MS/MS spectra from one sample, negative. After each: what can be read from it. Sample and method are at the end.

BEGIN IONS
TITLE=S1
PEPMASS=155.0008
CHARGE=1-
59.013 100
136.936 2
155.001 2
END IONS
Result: Tentative composition C3H7O5S-. This ion alone may not settle the call. Observed at 1.6 min. Energy setting: 30.
Annotated peaks: m/z 59.013 C2H3O2- | m/z 155.001 C3H7O5S- precursor

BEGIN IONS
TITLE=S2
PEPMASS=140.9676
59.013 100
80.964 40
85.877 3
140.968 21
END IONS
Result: Ion C2H5O3S2-, likely [M-H]- of C2H6O3S2; structure open. This scan alone may not settle the call. The spectrum may be mixed. Observed at 1.6 min. Energy setting: 30.
Annotated peaks: m/z 59.013 C2H3O2- | m/z 80.964 HO3S- | m/z 140.968 C2H5O3S2- precursor
Chance of each structure for C2H6O3S2 [M-H]-: 2-Mercaptoethanesulfonic acid, O=S(=O)(O)CCS, p=32% | something else, p=68%

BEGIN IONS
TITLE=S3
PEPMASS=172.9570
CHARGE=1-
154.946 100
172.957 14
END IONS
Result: Reads as inorganic or metal-containing ion. Observed at 1.6 min. Energy setting: 30.

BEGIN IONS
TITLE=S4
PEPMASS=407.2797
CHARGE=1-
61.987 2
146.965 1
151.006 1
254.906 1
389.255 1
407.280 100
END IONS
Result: Tentative composition C24H39O5-. Observed at 1.6 min. Energy setting: 30.

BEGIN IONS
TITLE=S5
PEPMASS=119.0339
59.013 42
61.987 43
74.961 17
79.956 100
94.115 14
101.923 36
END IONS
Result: Tentative composition C4H7O4-. This ion alone may not settle the call. Observed at 1.6 min. Energy setting: 30.

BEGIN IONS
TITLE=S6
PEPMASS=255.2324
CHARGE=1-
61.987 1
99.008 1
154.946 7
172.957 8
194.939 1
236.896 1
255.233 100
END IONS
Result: Ion C16H31O2-, likely [M-H]- of C16H32O2; structure open. Observed at 1.6 min. Energy setting: 30.

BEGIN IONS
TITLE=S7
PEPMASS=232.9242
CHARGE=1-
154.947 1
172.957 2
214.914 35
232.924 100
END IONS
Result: Reads as inorganic or metal-containing ion. Observed at 1.6 min. Energy setting: 30.

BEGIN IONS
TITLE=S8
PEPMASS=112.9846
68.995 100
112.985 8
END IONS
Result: [M-H]- of C2HF3O2, probably Trifluoroacetic acid, O=C(O)C(F)(F)F. Likely class: Carboxylic acids and derivatives. This scan alone may not settle the call. Observed at 1.6 min. Energy setting: 30.
Annotated peaks: m/z 68.995 CF3- | m/z 112.985 C2F3O2- precursor
Chance of each structure for C2HF3O2 [M-H]-: Trifluoroacetic acid, O=C(O)C(F)(F)F, p=77% | something else, p=23%

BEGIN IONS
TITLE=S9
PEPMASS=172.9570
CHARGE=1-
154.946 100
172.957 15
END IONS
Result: Reads as inorganic or metal-containing ion. Observed at 1.6 min. Energy setting: 30.

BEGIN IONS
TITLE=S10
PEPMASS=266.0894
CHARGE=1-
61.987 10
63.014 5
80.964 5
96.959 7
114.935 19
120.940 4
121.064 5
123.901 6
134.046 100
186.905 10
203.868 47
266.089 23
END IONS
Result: Ion C10H12N5O4-, likely [M-H]- of C10H13N5O4; structure open. The spectrum may be mixed. Observed at 1.6 min. Energy setting: 30.
Annotated peaks: m/z 134.046 C5H4N5- | m/z 266.089 C10H12N5O4- precursor
Chance of each structure for C10H13N5O4 [M-H]-: Adenosine, Nc1ncnc2c1ncn2C1OC(CO)C(O)C1O, p=46% | 2-(hydroxymethyl)-5-(2-imino-1H-purin-9-yl)oxolane-3,4-diol, N=c1nc2c(c[nH]1)ncn2C1OC(CO)C(O)C1O, p=3% | something else, p=51%

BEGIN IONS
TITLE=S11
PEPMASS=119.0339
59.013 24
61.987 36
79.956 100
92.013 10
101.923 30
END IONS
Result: Tentative composition C4H7O4-. This ion alone may not settle the call. Observed at 1.6 min. Energy setting: 30.

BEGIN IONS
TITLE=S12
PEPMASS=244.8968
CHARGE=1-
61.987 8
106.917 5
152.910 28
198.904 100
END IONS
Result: Reads as inorganic or metal-containing ion. Observed at 1.6 min. Energy setting: 30.

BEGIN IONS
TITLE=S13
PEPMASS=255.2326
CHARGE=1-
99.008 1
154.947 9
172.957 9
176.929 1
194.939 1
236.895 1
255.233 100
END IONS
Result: Ion C16H31O2-, likely [M-H]- of C16H32O2; structure open. Observed at 1.6 min. Energy setting: 30.

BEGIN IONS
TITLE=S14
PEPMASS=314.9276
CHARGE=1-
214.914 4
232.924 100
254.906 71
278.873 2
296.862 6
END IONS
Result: Reads as inorganic or metal-containing ion. Observed at 1.6 min. Energy setting: 30.

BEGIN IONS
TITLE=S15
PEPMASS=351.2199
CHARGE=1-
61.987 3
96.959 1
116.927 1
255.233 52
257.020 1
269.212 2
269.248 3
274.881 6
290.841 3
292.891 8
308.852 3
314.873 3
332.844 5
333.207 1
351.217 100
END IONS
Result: Ranked ion formulas (unconfirmed): C17H35O5S- (39% of fragment height); C20H31O5- (30% of fragment height). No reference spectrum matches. Observed at 1.7 min. Energy setting: 30.

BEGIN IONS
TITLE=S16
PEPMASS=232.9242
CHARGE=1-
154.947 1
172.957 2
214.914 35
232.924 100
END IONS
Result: Reads as inorganic or metal-containing ion. Observed at 1.7 min. Energy setting: 30.

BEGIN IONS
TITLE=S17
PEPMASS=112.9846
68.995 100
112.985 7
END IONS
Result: [M-H]- of C2HF3O2, probably Trifluoroacetic acid, O=C(O)C(F)(F)F. Likely class: Carboxylic acids and derivatives. This scan alone may not settle the call. Observed at 1.7 min. Energy setting: 30.
Annotated peaks: m/z 68.995 CF3- | m/z 112.985 C2F3O2- precursor
Chance of each structure for C2HF3O2 [M-H]-: Trifluoroacetic acid, O=C(O)C(F)(F)F, p=77% | something else, p=23%

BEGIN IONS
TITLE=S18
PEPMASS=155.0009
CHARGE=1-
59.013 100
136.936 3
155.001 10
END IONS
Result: Ranked ion formulas (unconfirmed): C3H7O5S- (72% of fragment height). Top candidate: [M-H]- of C3H8O5S. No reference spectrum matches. Observed at 1.7 min. Energy setting: 30.

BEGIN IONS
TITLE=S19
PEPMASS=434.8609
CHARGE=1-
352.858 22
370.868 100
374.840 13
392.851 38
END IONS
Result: Reads as inorganic or metal-containing ion. Observed at 1.7 min. Energy setting: 30.

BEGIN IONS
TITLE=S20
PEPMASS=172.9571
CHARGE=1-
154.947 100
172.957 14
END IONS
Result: Reads as inorganic or metal-containing ion. Observed at 1.7 min. Energy setting: 30.

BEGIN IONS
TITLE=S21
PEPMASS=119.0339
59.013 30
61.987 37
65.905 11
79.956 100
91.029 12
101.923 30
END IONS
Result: Tentative composition C4H7O4-. This ion alone may not settle the call. Observed at 1.7 min. Energy setting: 30.

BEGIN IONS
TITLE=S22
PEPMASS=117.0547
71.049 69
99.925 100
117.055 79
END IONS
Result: Ion formula C5H9O3-; adduct and structure open. The spectrum may be mixed. Observed at 1.7 min. Energy setting: 30.

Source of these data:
Organism: Mus musculus
Instrument: Thermo Q Exactive HF-X Orbitrap
Study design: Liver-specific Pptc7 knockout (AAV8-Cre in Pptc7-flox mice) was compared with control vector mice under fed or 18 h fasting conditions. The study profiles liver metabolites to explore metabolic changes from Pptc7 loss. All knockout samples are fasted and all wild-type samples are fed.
Method: HILIC negative mode
Genotype: wild type
Material: Liver
Treatment: fed (control)
Extract: acetonitrile/methanol/water 4/4/2
Title: Metabolite analysis of hepatic Pptc7-ko mice under fed or fasting conditions
